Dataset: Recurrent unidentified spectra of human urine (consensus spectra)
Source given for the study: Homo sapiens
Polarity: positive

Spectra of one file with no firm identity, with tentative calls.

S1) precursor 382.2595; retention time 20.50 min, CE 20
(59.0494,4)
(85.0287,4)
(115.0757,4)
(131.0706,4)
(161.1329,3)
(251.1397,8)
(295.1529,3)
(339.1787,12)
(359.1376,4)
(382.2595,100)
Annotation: Ion formula probably C21H36NO5+. A better scan would help confirm this.

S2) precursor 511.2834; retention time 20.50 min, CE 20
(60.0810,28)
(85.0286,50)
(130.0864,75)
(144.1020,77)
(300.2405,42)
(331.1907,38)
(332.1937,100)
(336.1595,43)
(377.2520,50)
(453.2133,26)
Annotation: Fragments with one fitting formula: 144.1020 C7H14NO2+, 130.0864 C6H12NO2+, 85.0286 C4H5O2+, 60.0810 C3H10N+. Often a marker: 85.0286 (the acylcarnitine marker); isomers are possible.

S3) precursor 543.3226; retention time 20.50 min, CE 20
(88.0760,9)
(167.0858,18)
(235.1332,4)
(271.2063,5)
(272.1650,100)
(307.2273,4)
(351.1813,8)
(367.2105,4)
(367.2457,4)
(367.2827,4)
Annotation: Ion formula probably C34H43N2O4+. A better scan would help confirm this. Confidence 0.83.
Peaks: m/z 307.2273 C19H31O3+; m/z 272.1650 C17H22NO2+; m/z 271.2063 C19H27O+; m/z 235.1332 C14H19O3+; m/z 167.0858 C13H11+; m/z 88.0760 C4H10NO+

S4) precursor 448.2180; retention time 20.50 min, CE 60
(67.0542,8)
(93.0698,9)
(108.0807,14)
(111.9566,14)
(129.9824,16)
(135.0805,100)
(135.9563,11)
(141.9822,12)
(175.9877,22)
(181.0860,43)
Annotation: Ion formula probably C20H34NO10+. Confidence 0.54.
Peaks: m/z 181.0860 C10H13O3+; m/z 135.0805 C9H11O+; m/z 93.0698 C7H9+; m/z 67.0542 C5H7+

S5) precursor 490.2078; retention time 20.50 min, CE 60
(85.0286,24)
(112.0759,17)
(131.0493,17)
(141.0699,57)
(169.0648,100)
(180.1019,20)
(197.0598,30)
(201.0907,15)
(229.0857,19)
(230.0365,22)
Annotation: C25H32NO9+; most likely C25H31NO9 as [M+H]+. No structure assigned. A better scan would help confirm this. Confidence 0.83.
Structure candidates for C25H31NO9 [M+H]+, most likely first: 12% COc1cc(C=CC=CC=CC(=O)N2CCCCC2)ccc1OC1OC(C(=O)O)C(O)C(O)C1O (in silico); 88% other
Peaks: m/z 229.0857 C14H13O3+; m/z 201.0907 C13H13O2+; m/z 197.0598 C13H9O2+; m/z 180.1019 C10H14NO2+; m/z 169.0648 C12H9O+; m/z 141.0699 C11H9+; m/z 131.0493 C9H7O+; m/z 112.0759 C6H10NO+; m/z 85.0286 C4H5O2+

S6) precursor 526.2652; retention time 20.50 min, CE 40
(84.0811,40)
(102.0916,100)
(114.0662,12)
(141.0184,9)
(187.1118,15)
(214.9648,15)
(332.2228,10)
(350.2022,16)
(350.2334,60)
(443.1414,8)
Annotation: Ion formula probably C26H40NO10+. Confidence 0.89.
Peaks: m/z 350.2334 C20H32NO4+; m/z 332.2228 C20H30NO3+; m/z 187.1118 C13H15O+; m/z 141.0184 C6H5O4+; m/z 102.0916 C5H12NO+; m/z 84.0811 C5H10N+

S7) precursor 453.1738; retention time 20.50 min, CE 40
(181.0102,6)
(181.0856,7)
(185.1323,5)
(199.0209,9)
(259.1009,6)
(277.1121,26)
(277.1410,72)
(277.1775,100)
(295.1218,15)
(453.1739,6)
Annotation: Ion formula probably C20H30NaO10+. Confidence 0.54.
Peaks: m/z 453.1739 C20H30NaO10+ precursor; m/z 277.1775 C15H26NaO3+; m/z 277.1410 C14H22NaO4+; m/z 199.0209 C6H8NaO6+; m/z 185.1323 C14H17+; m/z 181.0856 C10H13O3+; m/z 181.0102 C6H6NaO5+

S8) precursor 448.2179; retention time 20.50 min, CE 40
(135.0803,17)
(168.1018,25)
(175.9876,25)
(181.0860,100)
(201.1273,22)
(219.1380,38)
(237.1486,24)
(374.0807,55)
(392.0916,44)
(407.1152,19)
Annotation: Ion formula probably C20H34NO10+. Confidence 0.59.
Peaks: m/z 237.1486 C14H21O3+; m/z 219.1380 C14H19O2+; m/z 201.1273 C14H17O+; m/z 181.0860 C10H13O3+; m/z 168.1018 C9H14NO2+; m/z 135.0803 C9H11O+

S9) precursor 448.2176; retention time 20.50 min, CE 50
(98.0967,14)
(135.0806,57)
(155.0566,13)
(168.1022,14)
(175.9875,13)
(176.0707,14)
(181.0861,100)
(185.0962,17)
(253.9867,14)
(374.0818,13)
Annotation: C20H34NO10+; most likely C20H30O10 as [M+NH4]+. No structure assigned. A better scan would help confirm this. Confidence 0.88.
Peaks: m/z 185.0962 C13H13O+; m/z 181.0861 C10H13O3+; m/z 176.0707 C10H10NO2+; m/z 168.1022 C9H14NO2+; m/z 135.0806 C9H11O+

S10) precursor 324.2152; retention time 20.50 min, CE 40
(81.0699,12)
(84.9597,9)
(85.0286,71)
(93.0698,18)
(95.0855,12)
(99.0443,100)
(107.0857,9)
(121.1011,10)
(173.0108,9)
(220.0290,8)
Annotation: Fragments with one fitting formula: 121.1011 C9H13+, 107.0857 C8H11+, 99.0443 C5H7O2+, 95.0855 C7H11+, 93.0698 C7H9+, 85.0286 C4H5O2+, 81.0699 C6H9+.

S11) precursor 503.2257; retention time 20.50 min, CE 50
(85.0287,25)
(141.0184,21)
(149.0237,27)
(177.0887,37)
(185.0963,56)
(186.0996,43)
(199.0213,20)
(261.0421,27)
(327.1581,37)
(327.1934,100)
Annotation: C25H36NaO9+; most likely C25H36O9 as [M+Na]+. No structure assigned. Confidence 0.85.
Peaks: m/z 327.1934 C19H28NaO3+; m/z 327.1581 C18H24NaO4+; m/z 199.0213 C6H8NaO6+; m/z 185.0963 C13H13O+; m/z 177.0887 C9H14NaO2+; m/z 149.0237 C8H5O3+; m/z 141.0184 C6H5O4+; m/z 85.0287 C4H5O2+

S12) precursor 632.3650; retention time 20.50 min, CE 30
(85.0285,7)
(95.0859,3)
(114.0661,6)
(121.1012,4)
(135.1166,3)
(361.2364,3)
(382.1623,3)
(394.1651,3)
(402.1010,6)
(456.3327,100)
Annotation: Mass differences fit C6H8O6 to 456.3327. Fragments with one fitting formula: 114.0661 C4H8N3O+, 85.0285 C4H5O2+.

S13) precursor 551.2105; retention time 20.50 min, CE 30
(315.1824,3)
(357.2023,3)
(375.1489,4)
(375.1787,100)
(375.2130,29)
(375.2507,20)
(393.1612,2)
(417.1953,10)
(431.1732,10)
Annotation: C25H36NaO12+; most likely C25H36O12 as [M+Na]+. No structure assigned. Confidence 0.72.
Peaks: m/z 375.1787 C19H28NaO6+

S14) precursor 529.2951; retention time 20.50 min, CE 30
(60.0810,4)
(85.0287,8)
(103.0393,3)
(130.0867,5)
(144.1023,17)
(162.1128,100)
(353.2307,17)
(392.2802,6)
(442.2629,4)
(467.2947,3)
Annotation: Tentative formulas, best first: C26H45N2O7S+ (score 0.76, explains 100%). If C26H45N2O7S+: fragment formulas: 442.2629 C23H40NO5S+, 392.2802 C23H38NO4+, 353.2307 C24H33S+, 162.1128 C7H16NO3+, 144.1023 C7H14NO2+, 130.0867 C6H12NO2+, 85.0287 C4H5O2+, 60.0810 C3H10N+.

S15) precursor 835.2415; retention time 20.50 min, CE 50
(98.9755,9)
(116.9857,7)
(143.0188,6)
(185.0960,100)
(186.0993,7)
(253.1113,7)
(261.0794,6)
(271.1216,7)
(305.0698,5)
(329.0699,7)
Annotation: Ion formula probably C40H44NaO18+. A better scan would help confirm this. Confidence 0.78.
Structure candidates for C20H22O9 [2M+Na]+, most likely first: 30% Naproxen Glucuronide, COc1ccc2cc(C(C)C(=O)OC3OC(C(=O)O)C(O)C(O)C3O)ccc2c1; 4% COc1ccc2cc(C(C)C(=O)OC3C(C(=O)O)OC(O)C(O)C3O)ccc2c1; 66% other
Peaks: m/z 329.0699 C8H18NaO12+; m/z 185.0960 C13H13O+; m/z 143.0188 C2H7O7+
